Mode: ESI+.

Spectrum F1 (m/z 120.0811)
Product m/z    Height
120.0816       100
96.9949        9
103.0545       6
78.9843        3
Tentative composition C8H10N+. Elutes at 34 s.

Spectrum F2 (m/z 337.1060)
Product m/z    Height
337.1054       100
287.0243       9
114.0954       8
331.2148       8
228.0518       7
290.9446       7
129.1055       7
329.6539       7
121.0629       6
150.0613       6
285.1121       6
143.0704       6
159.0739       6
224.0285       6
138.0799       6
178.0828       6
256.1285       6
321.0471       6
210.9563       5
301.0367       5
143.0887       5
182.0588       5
Composition C18H18NaO5+; not identified further. Another ion of the same compound would help confirm this. Elutes at 35 s.

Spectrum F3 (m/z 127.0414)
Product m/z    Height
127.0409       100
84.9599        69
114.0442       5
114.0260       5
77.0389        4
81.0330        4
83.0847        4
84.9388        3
Low-mass fragments fit 77.0389 C6H5+. No formula scored well. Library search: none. Elutes at 39 s.

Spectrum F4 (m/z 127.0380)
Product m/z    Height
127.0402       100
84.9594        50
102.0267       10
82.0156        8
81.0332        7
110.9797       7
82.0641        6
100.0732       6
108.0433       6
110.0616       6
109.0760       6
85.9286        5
Tentative composition C6H7O3+. This scan alone may not settle the call. Elutes at 40 s.

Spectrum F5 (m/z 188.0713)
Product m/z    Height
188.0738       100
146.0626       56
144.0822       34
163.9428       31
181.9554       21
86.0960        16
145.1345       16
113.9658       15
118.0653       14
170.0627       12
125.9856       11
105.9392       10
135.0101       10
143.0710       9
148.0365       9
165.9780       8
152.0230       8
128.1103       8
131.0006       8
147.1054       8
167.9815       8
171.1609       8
Losses from the precursor: CO2 to 144.0822. Low-mass fragments fit 118.0653 C8H8N+. No formula scored well. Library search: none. Elutes at 54 s.

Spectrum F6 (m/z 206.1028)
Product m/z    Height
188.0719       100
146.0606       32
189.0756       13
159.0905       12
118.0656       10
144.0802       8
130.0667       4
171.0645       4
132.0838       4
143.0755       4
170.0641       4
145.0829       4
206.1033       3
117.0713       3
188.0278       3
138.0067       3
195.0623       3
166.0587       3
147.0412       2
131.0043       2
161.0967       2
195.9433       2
Tentative composition C8H16NO5+. This spectrum alone may not be enough to confirm it. Some main peaks are unassigned, so the spectrum may be mixed. Elutes at 56 s.

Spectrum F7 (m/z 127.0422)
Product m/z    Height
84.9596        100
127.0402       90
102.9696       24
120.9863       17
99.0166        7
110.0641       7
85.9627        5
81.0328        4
Likely inorganic or metal-containing ion. (p = 0.80). Elutes at 63 s.

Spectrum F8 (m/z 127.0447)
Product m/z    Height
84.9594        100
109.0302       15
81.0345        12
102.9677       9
Likely inorganic or metal-containing ion. (p = 0.80). Elutes at 75 s.

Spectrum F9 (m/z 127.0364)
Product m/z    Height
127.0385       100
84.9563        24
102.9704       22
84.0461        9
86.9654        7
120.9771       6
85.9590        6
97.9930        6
Likely inorganic or metal-containing ion. (p = 0.80). Elutes at 76 s.

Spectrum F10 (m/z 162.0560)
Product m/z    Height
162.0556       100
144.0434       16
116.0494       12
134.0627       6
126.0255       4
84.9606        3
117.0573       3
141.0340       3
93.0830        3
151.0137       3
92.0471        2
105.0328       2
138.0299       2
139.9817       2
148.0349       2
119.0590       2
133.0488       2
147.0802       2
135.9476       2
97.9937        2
Composition C9H8NO2+; not identified further. Possibly formed in the source. Elutes at 93 s.

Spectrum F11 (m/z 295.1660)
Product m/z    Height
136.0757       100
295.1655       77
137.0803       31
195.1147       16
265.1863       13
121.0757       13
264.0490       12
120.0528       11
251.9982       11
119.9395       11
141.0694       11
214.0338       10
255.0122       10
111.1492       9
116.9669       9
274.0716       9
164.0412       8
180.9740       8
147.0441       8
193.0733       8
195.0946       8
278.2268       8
Ion C15H23N2O4+, likely [M+H]+ of C15H22N2O4; structure open. Likely class: Carboxylic acids and derivatives. (p = 0.84). Elutes at 114 s.
Peak formulas, by exact mass: 121.0757 C7H9N2+ loss of C8H14O4 | 136.0757 C8H10NO+ loss of C7H13NO3 | 141.0694 C11H9+ loss of C4H14N2O4 | 147.0441 C9H7O2+ loss of C6H16N2O2 | 295.1655 precursor

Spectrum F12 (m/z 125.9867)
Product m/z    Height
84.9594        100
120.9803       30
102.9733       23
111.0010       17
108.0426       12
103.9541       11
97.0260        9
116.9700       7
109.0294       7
Likely calcium adduct ion: CaC3H4NO2+. (p = 0.65). Elutes at 118 s.

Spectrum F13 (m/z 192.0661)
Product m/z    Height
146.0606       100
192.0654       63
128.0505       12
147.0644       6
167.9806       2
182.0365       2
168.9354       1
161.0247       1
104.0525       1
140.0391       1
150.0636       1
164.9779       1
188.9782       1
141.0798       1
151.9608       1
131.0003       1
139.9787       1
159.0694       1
Ion C10H10NO3+, likely [M+H]+ of C10H9NO3; structure open. This scan alone may not settle the call. (p = 0.92). Elutes at 127 s.
Ranked candidates for C10H9NO3 [M+H]+: 5-hydroxyindole-3-acetic acid, O=C(O)Cc1c[nH]c2ccc(O)cc12: 0.46 | (2-oxo-2,3-dihydro-1H-indol-3-yl)acetic acid, O=C(O)CC1C(O)=Nc2ccccc21: 0.04 | none of these: 0.50
Peak formulas, by exact mass: 128.0505 C9H6N+ loss of CH2O2 + H2O | 146.0606 C9H8NO+ loss of CH2O2 | 192.0654 precursor

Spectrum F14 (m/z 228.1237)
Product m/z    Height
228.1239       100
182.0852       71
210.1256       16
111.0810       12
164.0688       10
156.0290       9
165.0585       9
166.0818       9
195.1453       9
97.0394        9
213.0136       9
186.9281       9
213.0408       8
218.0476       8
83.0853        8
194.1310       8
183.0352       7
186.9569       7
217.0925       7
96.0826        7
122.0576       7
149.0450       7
Composition C11H18NO4+; not identified further. This scan alone may not settle the call. Elutes at 129 s.

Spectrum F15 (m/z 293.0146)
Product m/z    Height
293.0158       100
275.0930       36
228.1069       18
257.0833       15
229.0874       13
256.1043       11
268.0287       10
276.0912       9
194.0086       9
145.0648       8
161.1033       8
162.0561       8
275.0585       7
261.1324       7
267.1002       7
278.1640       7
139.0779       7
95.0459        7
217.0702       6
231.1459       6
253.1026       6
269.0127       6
Tentative composition C9H10N4NaO2S2+. This scan alone may not settle the call. Elutes at 133 s.

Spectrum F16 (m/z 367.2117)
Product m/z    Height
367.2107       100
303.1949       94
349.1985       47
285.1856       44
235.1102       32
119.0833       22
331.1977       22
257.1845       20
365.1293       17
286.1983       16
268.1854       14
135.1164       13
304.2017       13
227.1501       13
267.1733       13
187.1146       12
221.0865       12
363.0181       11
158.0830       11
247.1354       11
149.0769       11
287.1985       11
Ion C20H31O6+, likely [M+H]+ of C20H30O6; structure open. (p = 0.77). Elutes at 136 s.
Peak formulas, by exact mass: 135.1164 C10H15+ | 235.1102 C17H15O+ loss of C3H16O5 | 267.1733 C19H23O+ loss of CH8O5 | 285.1856 C19H25O2+ loss of CH6O4 | 287.1985 C19H27O2+ loss of CH4O4 | 303.1949 C19H27O3+ loss of CH2O2 + H2O | 349.1985 C20H29O5+ loss of H2O | 367.2107 precursor

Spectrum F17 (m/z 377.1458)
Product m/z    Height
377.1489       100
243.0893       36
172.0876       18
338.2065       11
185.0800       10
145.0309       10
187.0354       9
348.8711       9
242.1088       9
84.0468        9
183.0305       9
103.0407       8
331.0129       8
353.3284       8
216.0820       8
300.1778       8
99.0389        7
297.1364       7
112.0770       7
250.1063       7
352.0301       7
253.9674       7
Tentatively Riboflavin, Cc1cc2nc3c(=O)[nH]c(=O)nc-3n(CC(O)C(O)C(O)CO)c2cc1C (C17H20N4O6, [M+H]+). Elutes at 139 s.

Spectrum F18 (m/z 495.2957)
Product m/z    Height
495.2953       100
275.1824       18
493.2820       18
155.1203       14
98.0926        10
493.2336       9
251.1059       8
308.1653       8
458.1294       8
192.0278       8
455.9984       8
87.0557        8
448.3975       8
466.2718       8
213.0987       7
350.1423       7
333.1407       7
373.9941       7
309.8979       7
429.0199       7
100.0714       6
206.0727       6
Composition C28H39N4O4+; not identified further. This scan alone may not settle the call. Elutes at 139 s.

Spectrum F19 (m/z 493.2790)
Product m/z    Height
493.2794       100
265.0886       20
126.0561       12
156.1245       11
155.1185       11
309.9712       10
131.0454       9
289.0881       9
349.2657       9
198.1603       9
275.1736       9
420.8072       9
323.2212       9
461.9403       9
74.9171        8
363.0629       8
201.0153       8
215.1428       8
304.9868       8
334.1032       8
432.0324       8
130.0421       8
Tentatively O=C1C2c3cc(ccc3OC2c2ccc(O)cc2)C2CC(O)=NCCCN1CCCCNCCCN2 or a related isomer (C28H36N4O4, [M+H]+). This scan alone may not settle the call. (p = 0.51). Elutes at 147 s.
Ranked candidates for C28H36N4O4 [M+H]+: O=C1C2c3cc(ccc3OC2c2ccc(O)cc2)C2CC(O)=NCCCN1CCCCNCCCN2: 0.34 | O=C1CC2NCCCNCCCCN(CCCN1)C(=O)C1c3c(cccc32)OC1c1ccc(O)cc1: 0.10 | O=C1CC2NCCCNCCCCN(CCCN1)C(=O)C=Cc1ccc(O)c(c1)Oc1ccc2cc1: 0.05 | none of these: 0.51
Peak formulas, by exact mass: 126.0561 C6H8NO2+ | 131.0454 C4H7N2O3+ | 155.1185 C8H15N2O+ | 198.1603 C10H20N3O+ | 215.1428 C15H19O+ | 289.0881 C19H13O3+ | 349.2657 C24H33N2+ loss of C4H4N2O4 | 493.2794 precursor

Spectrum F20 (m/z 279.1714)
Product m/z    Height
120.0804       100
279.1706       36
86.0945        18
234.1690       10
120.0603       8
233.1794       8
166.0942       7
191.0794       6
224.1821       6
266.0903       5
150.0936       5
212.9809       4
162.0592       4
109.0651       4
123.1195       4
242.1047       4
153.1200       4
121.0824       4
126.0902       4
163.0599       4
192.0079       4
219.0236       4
Ion C15H23N2O3+, likely [M+H]+ of C15H22N2O3; structure open. Likely class: Carboxylic acids and derivatives. (p = 0.88). Elutes at 151 s.
Peak formulas, by exact mass: 109.0651 C7H9O+ loss of C8H14N2O2 | 120.0804 C8H10N+ loss of C7H13NO3 | 279.1706 precursor

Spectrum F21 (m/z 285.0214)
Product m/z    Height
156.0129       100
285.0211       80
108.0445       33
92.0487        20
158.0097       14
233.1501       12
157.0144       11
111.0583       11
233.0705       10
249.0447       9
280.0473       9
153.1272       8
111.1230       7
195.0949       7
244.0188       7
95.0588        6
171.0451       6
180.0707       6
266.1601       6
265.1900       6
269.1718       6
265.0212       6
Composition C10H10ClN4O2S+; not identified further. Elutes at 154 s.

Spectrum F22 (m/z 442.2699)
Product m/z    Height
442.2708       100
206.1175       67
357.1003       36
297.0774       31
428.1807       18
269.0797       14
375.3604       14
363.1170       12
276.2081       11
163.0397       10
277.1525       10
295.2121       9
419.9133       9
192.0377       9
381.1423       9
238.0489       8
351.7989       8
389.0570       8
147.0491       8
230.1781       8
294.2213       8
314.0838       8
Tentative composition C25H36N3O4+. This scan alone may not settle the call. Elutes at 156 s.

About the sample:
Source: Homo sapiens
Mass spectrometer: impact
Preparation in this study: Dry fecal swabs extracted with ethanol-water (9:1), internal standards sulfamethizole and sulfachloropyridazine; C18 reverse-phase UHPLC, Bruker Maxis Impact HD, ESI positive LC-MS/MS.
Sample metadata: time: day 6; method: C18 reverse phase, ESI positive, Maxis Impact HD; extract: ethanol-water (9:1); material: feces; clinical group: healthy
Data set: Malawi Legume Study
